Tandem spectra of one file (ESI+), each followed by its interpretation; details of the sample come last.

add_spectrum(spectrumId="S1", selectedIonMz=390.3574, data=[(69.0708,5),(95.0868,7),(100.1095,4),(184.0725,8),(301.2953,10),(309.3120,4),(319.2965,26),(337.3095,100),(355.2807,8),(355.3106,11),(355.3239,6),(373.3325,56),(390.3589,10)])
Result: C22H48NO4+; most likely C22H44O4 as [M+NH4]+. No structure assigned. RT 1.2 min.
Peak formulas, by exact mass: 69.0708 C5H9+ | 95.0868 C7H11+ | 309.3120 C21H41O+ (CH7NO3 lost) | 319.2965 C22H39O+ (H9NO3 lost) | 337.3095 C22H41O2+ (2 H2O + NH3 lost) | 373.3325 C22H45O4+ (NH3 lost) | 390.3589 precursor

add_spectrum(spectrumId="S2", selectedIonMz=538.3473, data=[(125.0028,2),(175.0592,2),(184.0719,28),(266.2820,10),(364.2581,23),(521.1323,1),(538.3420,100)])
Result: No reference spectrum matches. Tentative formulas, best first: C26H53NO8P+ (90% of fragment height). RT 1.2 min.

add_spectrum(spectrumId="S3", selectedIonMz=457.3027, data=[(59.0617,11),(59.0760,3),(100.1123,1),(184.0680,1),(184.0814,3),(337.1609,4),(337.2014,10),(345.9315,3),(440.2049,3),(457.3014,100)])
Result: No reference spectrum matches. No confident formula. Fragments with one fitting formula: 100.1123 C6H14N+, 59.0617 C2H7N2+. RT 1.1 min.

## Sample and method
Organism: Mus musculus
Study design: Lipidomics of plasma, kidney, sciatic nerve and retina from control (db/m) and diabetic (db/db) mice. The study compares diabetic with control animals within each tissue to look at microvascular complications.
Sample: health: control; material: kidney; genotype: db/m; enos background: +/+
Project: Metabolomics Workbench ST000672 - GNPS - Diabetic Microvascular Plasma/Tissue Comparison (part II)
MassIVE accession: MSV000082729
